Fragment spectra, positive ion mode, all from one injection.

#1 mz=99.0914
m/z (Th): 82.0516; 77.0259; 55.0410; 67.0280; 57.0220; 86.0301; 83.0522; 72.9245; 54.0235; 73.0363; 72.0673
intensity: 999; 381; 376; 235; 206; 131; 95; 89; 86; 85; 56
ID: Ion formula probably C5H11N2+. Eluted at 24 s.

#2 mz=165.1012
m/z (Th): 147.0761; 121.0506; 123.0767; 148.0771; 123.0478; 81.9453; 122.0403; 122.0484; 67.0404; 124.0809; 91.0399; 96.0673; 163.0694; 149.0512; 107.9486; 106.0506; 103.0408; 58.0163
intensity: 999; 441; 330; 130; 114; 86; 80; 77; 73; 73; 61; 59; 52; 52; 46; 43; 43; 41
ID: Ion formula probably C9H13N2O+. This scan alone may not settle the call. Eluted at 30 s.

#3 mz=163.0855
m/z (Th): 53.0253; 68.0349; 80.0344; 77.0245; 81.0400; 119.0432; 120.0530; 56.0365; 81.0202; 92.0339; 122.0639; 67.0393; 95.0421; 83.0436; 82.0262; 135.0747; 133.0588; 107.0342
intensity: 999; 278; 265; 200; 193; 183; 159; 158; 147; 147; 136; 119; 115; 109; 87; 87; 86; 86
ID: Formula candidates: C9H11N2O+, score 0.26. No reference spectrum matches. Eluted at 47 s.

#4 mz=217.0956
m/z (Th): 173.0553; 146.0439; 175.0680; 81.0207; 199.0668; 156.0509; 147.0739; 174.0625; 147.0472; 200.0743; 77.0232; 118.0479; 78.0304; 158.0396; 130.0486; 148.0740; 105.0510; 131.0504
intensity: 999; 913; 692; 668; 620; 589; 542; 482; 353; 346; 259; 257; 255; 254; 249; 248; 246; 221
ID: Formula: undetermined. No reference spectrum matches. Eluted at 67 s.

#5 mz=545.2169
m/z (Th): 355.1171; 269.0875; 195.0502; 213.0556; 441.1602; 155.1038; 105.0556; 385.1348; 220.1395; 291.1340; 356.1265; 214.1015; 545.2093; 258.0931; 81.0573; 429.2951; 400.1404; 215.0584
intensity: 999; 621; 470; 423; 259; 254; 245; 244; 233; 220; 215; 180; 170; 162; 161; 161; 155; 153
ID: Likely formula C23H38O13 ([M+Na]+, ion C23H38NaO13+). Class: Carboxylic acids and derivatives. This scan alone may not settle the call. Estimated probability 0.92. Eluted at 94 s.
Fragment ions: m/z 105.0556 C4H9O3+; m/z 155.1038 C7H16NaO2+; m/z 195.0502 C6H11O7+; m/z 213.0556 C13H9O3+; m/z 269.0875 C9H17O9+; m/z 355.1171 C11H24NaO11+; m/z 385.1348 C14H25O12+

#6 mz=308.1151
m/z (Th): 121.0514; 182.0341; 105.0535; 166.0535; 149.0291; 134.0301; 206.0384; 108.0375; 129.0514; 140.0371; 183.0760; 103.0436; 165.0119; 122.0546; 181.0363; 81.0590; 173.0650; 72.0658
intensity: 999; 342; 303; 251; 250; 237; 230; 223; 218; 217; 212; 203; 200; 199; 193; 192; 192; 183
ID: Small ions: 105.0535 C4H9O3+. Formula: undetermined. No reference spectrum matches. Eluted at 100 s.

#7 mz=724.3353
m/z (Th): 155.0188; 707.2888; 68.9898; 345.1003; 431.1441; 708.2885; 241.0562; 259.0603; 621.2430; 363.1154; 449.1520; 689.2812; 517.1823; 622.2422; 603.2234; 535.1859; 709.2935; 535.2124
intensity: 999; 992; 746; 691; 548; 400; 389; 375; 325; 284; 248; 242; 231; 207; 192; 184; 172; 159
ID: Ion formula C32H54NO17+; adduct and structure open. Class: Carboxylic acids and derivatives. This scan alone may not settle the call. Estimated probability 0.92. Eluted at 122 s.
Fragment ions: m/z 155.0188 C3H7O7+; m/z 241.0562 C7H13O9+; m/z 259.0603 C14H11O5+; m/z 345.1003 C11H21O12+; m/z 535.1859 C19H35O17+; m/z 621.2430 C27H41O16+; m/z 622.2422 C30H40NO13+

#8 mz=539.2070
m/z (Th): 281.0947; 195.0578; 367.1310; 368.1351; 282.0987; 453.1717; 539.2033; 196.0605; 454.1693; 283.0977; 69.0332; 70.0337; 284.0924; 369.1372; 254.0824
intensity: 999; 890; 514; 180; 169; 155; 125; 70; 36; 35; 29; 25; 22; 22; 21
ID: Ion formula C24H36NaO12+; adduct and structure open. This scan alone may not settle the call. Some main peaks are unassigned, so the spectrum may be mixed. Eluted at 134 s.

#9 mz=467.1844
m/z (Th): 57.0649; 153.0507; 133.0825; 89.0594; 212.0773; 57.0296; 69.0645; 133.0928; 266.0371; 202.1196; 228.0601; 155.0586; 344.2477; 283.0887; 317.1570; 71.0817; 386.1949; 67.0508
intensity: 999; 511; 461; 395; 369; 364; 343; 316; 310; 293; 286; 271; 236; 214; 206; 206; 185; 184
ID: Small ions: 89.0594 C4H9O2+. Formula: undetermined. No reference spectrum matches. Eluted at 138 s.

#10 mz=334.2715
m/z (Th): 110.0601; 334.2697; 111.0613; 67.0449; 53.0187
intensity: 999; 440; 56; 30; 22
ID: Ion formula probably C21H36NO2+. Estimated probability 0.83. Eluted at 197 s.
Ranked candidates for C21H35NO2 [M+H]+: N-(4-hydroxyphenyl)pentadecanamide, CCCCCCCCCCCCCCC(=O)Nc1ccc(O)cc1 (0.18); N-(4-heptoxyphenyl)octanamide, CCCCCCCOc1ccc(NC(=O)CCCCCCC)cc1 (0.06); not listed (0.76)
Fragment ions: m/z 110.0601 C6H8NO+; m/z 334.2697 C21H36NO2+ precursor

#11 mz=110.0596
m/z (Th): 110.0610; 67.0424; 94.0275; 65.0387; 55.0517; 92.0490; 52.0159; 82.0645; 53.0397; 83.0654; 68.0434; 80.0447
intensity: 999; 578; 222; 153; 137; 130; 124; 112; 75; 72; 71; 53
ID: Ion formula C6H8NO+; adduct and structure open. Class: Pyridines and derivatives. This scan alone may not settle the call. Estimated probability 0.98. Eluted at 197 s.
Fragment ions: m/z 53.0397 C4H5+; m/z 65.0387 C5H5+; m/z 82.0645 C5H8N+; m/z 92.0490 C6H6N+; m/z 94.0275 C5H4NO+; m/z 110.0610 C6H8NO+ precursor

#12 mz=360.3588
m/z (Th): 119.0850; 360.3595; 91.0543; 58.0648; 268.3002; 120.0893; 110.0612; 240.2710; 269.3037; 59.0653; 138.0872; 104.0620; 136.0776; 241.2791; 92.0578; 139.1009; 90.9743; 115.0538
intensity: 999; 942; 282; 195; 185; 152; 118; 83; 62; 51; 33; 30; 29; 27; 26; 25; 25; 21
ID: Ion formula C25H46N+; adduct and structure open. Class: Benzene and substituted derivatives. This scan alone may not settle the call. Estimated probability 0.97. Eluted at 199 s.
Fragment ions: m/z 58.0648 C3H8N+; m/z 91.0543 C7H7+; m/z 119.0850 C9H11+; m/z 268.3002 C18H38N+; m/z 360.3595 C25H46N+ precursor

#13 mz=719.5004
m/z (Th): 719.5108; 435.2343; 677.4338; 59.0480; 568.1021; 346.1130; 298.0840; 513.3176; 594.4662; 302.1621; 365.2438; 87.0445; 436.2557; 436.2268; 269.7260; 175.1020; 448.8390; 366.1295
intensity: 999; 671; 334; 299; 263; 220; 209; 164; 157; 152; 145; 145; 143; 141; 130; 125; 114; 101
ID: Small ions: 87.0445 C4H7O2+, 59.0480 C3H7O+. Formula: undetermined. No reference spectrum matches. Eluted at 205 s.

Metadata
Sample origin: Antarctic bacteria
Acquired on: Agilent QTOF
Study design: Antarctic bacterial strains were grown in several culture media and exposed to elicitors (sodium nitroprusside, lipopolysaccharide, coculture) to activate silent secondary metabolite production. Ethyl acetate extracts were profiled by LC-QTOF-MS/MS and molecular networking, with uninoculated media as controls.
Treatment: sodium nitroprusside (SNP)
Medium: GYA
Project: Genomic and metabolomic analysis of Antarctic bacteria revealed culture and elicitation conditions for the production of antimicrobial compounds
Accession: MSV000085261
